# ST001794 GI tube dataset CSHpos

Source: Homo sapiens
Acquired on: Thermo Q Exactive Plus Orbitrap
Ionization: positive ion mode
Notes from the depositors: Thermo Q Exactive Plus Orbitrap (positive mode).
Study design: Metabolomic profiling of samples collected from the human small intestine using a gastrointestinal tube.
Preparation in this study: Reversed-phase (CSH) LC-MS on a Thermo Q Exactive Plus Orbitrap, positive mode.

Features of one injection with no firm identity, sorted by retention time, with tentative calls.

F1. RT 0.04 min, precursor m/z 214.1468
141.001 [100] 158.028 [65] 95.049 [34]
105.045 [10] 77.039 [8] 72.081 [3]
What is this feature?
No confident match or formula.

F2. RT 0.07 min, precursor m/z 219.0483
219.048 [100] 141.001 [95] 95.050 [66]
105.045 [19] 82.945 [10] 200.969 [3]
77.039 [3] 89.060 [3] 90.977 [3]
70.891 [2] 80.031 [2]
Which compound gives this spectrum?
Neutral losses: C6H6 to 141.001. Fragment formulas: 141.001 C6H5O2S+, 95.050 C6H7O+. Likely Diphenylsulfone, O=S(=O)(c1ccccc1)c1ccccc1 (C12H10O2S, [M+H]+). Class: Benzene and substituted derivatives. Estimated probability 0.89.
Possible structures for C12H10O2S [M+H]+ (probability): 0.89 Diphenylsulfone, O=S(=O)(c1ccccc1)c1ccccc1 | 0.11 not listed

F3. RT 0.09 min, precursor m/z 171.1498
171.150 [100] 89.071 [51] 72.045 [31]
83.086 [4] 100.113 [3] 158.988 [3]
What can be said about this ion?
Peaks explained: 100.113 C6H14N+, 89.071 C3H9N2O+, 83.086 C6H11+, 72.045 C3H6NO+. [M+H]+ of C9H18N2O; a weak lead is 3-Cyclohexyl-1,1-dimethylurea, CN(C)C(=O)NC1CCCCC1 or something close to it. Estimated probability 0.58.
Possible structures for C9H18N2O [M+H]+ (probability): 0.33 3-Cyclohexyl-1,1-dimethylurea, CN(C)C(=O)NC1CCCCC1 | 0.67 not listed

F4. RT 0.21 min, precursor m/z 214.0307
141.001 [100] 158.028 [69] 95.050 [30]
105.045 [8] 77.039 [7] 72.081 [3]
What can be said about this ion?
Candidate ion formulas, none certain: C7H13KNO2S+ (88% of fragment height).

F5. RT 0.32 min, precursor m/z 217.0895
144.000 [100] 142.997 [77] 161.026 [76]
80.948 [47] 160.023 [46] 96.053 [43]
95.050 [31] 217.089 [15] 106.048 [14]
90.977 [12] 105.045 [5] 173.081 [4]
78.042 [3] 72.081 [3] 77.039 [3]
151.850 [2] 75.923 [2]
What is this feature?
Neutral losses: C4H8 to 161.026. Small ions: 95.050 C6H7O+.

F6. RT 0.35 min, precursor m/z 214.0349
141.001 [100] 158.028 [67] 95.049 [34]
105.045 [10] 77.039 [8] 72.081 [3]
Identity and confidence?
Not annotated.

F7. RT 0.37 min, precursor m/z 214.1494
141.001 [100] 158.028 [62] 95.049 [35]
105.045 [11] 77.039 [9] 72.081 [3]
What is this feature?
No confident match or formula.

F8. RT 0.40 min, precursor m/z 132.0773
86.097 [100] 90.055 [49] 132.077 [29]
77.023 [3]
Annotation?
Ion formula C4H10N3O2+; adduct and structure open. A better scan would help confirm this. Much of the strong signal is not assigned to this ion.
